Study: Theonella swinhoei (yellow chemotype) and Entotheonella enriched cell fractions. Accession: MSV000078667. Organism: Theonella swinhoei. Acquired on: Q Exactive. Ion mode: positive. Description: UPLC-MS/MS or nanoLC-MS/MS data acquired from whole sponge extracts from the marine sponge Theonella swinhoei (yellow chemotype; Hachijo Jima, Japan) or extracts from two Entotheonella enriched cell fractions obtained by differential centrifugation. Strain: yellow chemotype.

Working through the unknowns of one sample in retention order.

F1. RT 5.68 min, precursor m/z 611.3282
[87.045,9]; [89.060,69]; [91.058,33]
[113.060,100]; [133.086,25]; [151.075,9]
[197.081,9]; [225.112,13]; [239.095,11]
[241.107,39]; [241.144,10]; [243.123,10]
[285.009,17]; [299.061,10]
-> Small ions: 89.060 C4H9O2+, 87.045 C4H7O2+. Ranked ion formulas (unconfirmed): C28H51O14+ (score 0.40, explains 90%). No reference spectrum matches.

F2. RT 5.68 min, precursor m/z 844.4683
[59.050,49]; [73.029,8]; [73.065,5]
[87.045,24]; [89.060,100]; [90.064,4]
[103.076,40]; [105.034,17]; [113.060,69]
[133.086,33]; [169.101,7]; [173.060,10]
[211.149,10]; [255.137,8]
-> Small ions: 89.060 C4H9O2+, 87.045 C4H7O2+, 73.029 C3H5O2+, 59.050 C3H7O+. Formula: undetermined. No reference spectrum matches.

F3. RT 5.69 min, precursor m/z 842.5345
[59.050,57] (C3H7O+); [73.029,9] (C3H5O2+); [73.065,6] (C4H9O+)
[87.045,26] (C4H7O2+); [89.060,100] (C4H9O2+); [90.063,6]
[103.076,48] (C5H11O2+); [105.034,8] (C7H5O+); [107.071,5] (C4H11O3+)
[113.060,41] (C6H9O2+); [133.086,28]; [147.102,5] (C7H15O3+)
[173.059,6]; [211.148,5] (C16H19+)
-> Likely formula C37H76O19 ([M+NH4]+, ion C37H80NO19+).
Possible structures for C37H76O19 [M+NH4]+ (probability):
COCCOCCOCCOCCOCCOCCOCCOCCOCCOCCOCCOCCOCCOCCOCCOCCOCCOCCO (49%)
other (51%)

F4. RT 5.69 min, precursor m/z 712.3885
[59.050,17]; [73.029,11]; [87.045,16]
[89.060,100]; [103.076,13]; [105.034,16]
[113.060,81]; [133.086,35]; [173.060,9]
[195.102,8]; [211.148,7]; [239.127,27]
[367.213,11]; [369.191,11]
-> Small ions: 89.060 C4H9O2+, 87.045 C4H7O2+, 73.029 C3H5O2+, 59.050 C3H7O+. Ranked ion formulas (unconfirmed): C36H58NO13+ (score 0.12, explains 100%). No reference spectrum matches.

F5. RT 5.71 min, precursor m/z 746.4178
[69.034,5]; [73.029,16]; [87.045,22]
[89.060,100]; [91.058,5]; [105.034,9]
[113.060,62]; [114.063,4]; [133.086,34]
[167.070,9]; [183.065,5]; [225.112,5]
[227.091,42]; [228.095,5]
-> Small ions: 89.060 C4H9O2+, 87.045 C4H7O2+, 73.029 C3H5O2+. Formula: undetermined. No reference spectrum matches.

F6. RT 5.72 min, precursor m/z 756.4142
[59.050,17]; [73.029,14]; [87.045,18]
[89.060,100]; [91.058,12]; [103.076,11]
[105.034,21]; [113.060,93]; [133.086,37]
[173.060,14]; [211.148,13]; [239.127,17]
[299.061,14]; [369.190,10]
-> Small ions: 89.060 C4H9O2+, 87.045 C4H7O2+, 73.029 C3H5O2+, 59.050 C3H7O+. Ranked ion formulas (unconfirmed): C38H62NO14+ (score 0.14, explains 96%); C45H58NO9+ (score 0.09, explains 96%). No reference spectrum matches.

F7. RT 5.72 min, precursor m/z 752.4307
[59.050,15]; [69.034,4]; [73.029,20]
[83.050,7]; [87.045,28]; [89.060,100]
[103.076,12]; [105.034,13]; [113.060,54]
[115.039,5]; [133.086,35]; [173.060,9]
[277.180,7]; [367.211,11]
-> Small ions: 89.060 C4H9O2+, 87.045 C4H7O2+, 73.029 C3H5O2+, 59.050 C3H7O+. Formula: undetermined. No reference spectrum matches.

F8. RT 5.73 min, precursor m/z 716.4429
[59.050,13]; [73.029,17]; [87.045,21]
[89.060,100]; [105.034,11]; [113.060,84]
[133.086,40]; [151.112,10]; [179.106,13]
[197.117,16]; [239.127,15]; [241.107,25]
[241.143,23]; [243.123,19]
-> Small ions: 89.060 C4H9O2+, 87.045 C4H7O2+, 73.029 C3H5O2+, 59.050 C3H7O+. Ranked ion formulas (unconfirmed): C33H66NO15+ (score 0.12, explains 100%). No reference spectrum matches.

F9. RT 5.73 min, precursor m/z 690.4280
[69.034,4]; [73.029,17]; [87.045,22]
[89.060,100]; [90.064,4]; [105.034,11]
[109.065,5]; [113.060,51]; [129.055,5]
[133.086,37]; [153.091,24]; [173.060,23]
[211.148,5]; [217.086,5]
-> Small ions: 89.060 C4H9O2+, 87.045 C4H7O2+, 73.029 C3H5O2+. Formula: undetermined. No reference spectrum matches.

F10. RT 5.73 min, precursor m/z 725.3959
[59.050,5] (C3H7O+); [69.034,6] (C4H5O+); [73.029,15] (C3H5O2+)
[87.045,22] (C4H7O2+); [89.060,100] (C4H9O2+); [90.064,4]
[105.034,13] (C7H5O+); [113.060,79] (C6H9O2+); [114.063,6]
[133.086,31]; [173.060,10]; [225.112,5]
[241.143,4]; [725.392,8] (C32H62NaO16+ precursor)
-> Tentatively C=C(C)C(=O)OCCOCCOCCOCCOCCOCCOCCOCCOCCOCCOCCOCCOCCOCCO (C32H62O16, [M+Na]+). Another ion of the same compound would help confirm this.

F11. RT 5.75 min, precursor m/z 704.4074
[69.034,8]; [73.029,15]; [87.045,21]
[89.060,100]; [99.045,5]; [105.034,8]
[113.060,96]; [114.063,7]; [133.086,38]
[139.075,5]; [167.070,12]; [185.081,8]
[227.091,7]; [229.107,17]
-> Small ions: 89.060 C4H9O2+, 87.045 C4H7O2+, 73.029 C3H5O2+. Ranked ion formulas (unconfirmed): C31H62NO16+ (score 0.10, explains 94%). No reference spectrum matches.

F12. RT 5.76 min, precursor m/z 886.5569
[73.029,8] (C3H5O2+); [73.065,4]; [80.948,4]
[87.045,24] (C4H7O2+); [89.060,100] (C4H9O2+); [90.064,7]
[103.076,32] (C5H11O2+); [105.034,12] (C7H5O+); [113.060,47] (C6H9O2+)
[133.086,30]; [147.101,3]; [169.101,3]
[173.059,7]; [197.118,3]
-> Likely formula C39H80O20 ([M+NH4]+, ion C39H84NO20+). Class: Organooxygen compounds.
Possible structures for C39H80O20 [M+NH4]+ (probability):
COCCOCCOCCOCCOCCOCCOCCOCCOCCOCCOCCOCCOCCOCCOCCOCCOCCOCCOCCO (49%)
other (51%)

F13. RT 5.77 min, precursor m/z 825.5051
[59.050,13] (C3H7O+); [69.034,7] (C4H5O+); [73.029,16] (C3H5O2+)
[80.948,6]; [87.045,27] (C4H7O2+); [89.060,100] (C4H9O2+)
[103.076,8] (C5H11O2+); [105.034,18] (C7H5O+); [113.060,79] (C6H9O2+)
[131.070,5] (C6H11O3+); [133.086,34]; [173.060,14]
[175.075,9] (C11H11O2+); [239.127,6] (C13H19O4+)
-> Tentative composition C37H77O19+. Another ion of the same compound would help confirm this.

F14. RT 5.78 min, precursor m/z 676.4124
[69.034,6] (C4H5O+); [73.029,4]; [87.045,8] (C4H7O2+)
[89.060,43] (C4H9O2+); [105.034,4] (C7H5O+); [113.060,100] (C6H9O2+)
[114.063,7]; [125.096,3]; [133.086,14]
[139.075,4] (C8H11O2+); [173.060,2]; [175.075,3]
[199.097,4]; [243.122,10] (C12H19O5+)
-> Likely formula C30H58O15 ([M+NH4]+, ion C30H62NO15+).
Possible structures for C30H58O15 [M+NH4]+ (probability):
C=C(C)C(=O)OCCOCCOCCOCCOCCOCCOCCOCCOCCOCCOCCOCCOCCO (60%)
other (40%)

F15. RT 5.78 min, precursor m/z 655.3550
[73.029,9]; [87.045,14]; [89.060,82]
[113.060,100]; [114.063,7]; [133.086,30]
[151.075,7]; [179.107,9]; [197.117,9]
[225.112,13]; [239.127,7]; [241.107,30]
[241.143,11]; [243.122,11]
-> Small ions: 89.060 C4H9O2+, 87.045 C4H7O2+, 73.029 C3H5O2+. Ranked ion formulas (unconfirmed): C30H55O15+ (score 0.28, explains 97%). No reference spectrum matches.

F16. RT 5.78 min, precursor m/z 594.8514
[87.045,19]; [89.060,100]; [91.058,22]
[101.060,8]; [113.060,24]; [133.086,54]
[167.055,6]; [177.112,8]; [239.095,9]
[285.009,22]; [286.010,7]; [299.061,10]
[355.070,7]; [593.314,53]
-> Small ions: 89.060 C4H9O2+, 87.045 C4H7O2+. Formula: undetermined. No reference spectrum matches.

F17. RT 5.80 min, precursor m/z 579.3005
[59.050,8] (C3H7O+); [69.034,6] (C4H5O+); [73.029,11] (C3H5O2+)
[87.045,13] (C4H7O2+); [89.060,82] (C4H9O2+); [91.058,5]
[99.045,5] (C5H7O2+); [103.076,5] (C5H11O2+); [105.034,11] (C7H5O+)
[113.060,100] (C6H9O2+); [114.063,6]; [133.086,31]
[177.113,5] (C8H17O4+); [579.298,28] (C27H47O13+ precursor)
-> Tentative composition C27H47O13+.

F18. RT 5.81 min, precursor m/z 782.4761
[69.034,6] (C4H5O+); [73.029,16] (C3H5O2+); [80.949,7]
[87.045,25] (C4H7O2+); [89.060,100] (C4H9O2+); [105.034,15] (C7H5O+)
[113.060,89] (C6H9O2+); [131.070,7] (C6H11O3+); [133.086,34]
[157.086,7] (C8H13O3+); [173.060,13]; [175.075,9] (C11H11O2+)
[219.102,6] (C13H15O3+); [239.128,6] (C13H19O4+)
-> Tentative composition C34H72NO18+. Another ion of the same compound would help confirm this.

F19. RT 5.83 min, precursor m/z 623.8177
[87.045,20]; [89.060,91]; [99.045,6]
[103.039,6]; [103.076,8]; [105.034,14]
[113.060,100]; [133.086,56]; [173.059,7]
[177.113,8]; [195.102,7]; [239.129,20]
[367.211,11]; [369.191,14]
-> Small ions: 103.039 C4H7O3+, 89.060 C4H9O2+, 87.045 C4H7O2+. Formula: undetermined. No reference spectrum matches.

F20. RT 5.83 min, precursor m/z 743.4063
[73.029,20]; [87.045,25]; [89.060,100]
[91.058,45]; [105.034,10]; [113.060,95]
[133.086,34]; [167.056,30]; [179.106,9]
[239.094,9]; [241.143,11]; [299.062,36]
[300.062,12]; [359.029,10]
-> Small ions: 89.060 C4H9O2+, 87.045 C4H7O2+, 73.029 C3H5O2+. Formula: undetermined. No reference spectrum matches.

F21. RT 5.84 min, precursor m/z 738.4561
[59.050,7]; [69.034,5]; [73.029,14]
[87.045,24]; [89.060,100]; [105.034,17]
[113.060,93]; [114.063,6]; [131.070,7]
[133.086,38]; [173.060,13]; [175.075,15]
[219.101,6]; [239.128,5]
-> Small ions: 89.060 C4H9O2+, 87.045 C4H7O2+, 73.029 C3H5O2+, 59.050 C3H7O+. Ranked ion formulas (unconfirmed): C36H69NO12P+ (score 0.25, explains 94%); C43H64NO9+ (score 0.08, explains 94%). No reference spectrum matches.

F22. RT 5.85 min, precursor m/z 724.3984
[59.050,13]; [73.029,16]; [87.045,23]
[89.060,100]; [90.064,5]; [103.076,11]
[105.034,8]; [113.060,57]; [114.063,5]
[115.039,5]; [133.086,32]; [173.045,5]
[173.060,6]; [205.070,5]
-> Small ions: 89.060 C4H9O2+, 87.045 C4H7O2+, 73.029 C3H5O2+, 59.050 C3H7O+. Ranked ion formulas (unconfirmed): C30H62NO18+ (score 0.16, explains 93%); C34H63NO13P+ (score 0.09, explains 93%). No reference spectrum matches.

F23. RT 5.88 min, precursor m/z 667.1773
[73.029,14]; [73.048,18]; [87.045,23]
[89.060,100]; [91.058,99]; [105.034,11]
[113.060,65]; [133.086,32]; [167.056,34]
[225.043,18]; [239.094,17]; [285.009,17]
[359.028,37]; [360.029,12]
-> Small ions: 89.060 C4H9O2+, 87.045 C4H7O2+, 73.029 C3H5O2+. Formula: undetermined. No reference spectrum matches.

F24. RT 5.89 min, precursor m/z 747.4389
[69.034,7] (C4H5O+); [73.029,19] (C3H5O2+); [87.045,21] (C4H7O2+)
[89.060,100] (C4H9O2+); [90.064,6]; [105.034,9] (C7H5O+)
[113.060,82] (C6H9O2+); [114.063,5]; [133.086,36]
[166.061,6]; [167.070,16] (C9H11O3+); [177.113,4] (C8H17O4+)
[185.081,4] (C9H13O4+); [227.091,5] (C11H15O5+)
-> Tentative composition C34H67O17+. Another ion of the same compound would help confirm this.

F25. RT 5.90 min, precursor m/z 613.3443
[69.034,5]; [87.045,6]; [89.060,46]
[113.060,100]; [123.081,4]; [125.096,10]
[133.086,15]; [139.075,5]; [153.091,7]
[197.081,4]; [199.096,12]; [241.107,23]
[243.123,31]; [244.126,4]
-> Small ions: 89.060 C4H9O2+, 87.045 C4H7O2+. Ranked ion formulas (unconfirmed): C28H53O14+ (score 0.21, explains 100%). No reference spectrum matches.

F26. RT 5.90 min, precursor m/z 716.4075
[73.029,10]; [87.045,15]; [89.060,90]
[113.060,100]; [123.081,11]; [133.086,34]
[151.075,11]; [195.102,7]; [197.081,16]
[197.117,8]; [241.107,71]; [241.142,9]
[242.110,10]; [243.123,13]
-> Small ions: 89.060 C4H9O2+, 87.045 C4H7O2+, 73.029 C3H5O2+. Ranked ion formulas (unconfirmed): C32H62NO16+ (score 0.28, explains 97%). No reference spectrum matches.

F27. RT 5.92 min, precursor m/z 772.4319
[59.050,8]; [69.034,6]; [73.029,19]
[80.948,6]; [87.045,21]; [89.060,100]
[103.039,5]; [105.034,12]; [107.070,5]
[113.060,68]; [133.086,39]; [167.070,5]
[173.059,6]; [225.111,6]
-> Small ions: 107.070 C4H11O3+, 103.039 C4H7O3+, 89.060 C4H9O2+, 87.045 C4H7O2+, 73.029 C3H5O2+, 59.050 C3H7O+. Formula: undetermined. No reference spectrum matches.

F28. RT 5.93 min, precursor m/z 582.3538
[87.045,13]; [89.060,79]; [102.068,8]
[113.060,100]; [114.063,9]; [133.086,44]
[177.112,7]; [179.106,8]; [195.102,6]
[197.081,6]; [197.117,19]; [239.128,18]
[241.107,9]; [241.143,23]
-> Small ions: 89.060 C4H9O2+, 87.045 C4H7O2+. Ranked ion formulas (unconfirmed): C31H53NO7P+ (score 0.39, explains 91%). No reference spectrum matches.

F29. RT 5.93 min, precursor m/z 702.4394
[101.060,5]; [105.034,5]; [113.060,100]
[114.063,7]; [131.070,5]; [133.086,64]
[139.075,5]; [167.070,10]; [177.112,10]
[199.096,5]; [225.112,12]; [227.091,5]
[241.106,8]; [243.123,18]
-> Ranked ion formulas (unconfirmed): C43H60NO7+ (score 0.16, explains 93%); C36H64NO12+ (score 0.15, explains 93%). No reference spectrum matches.
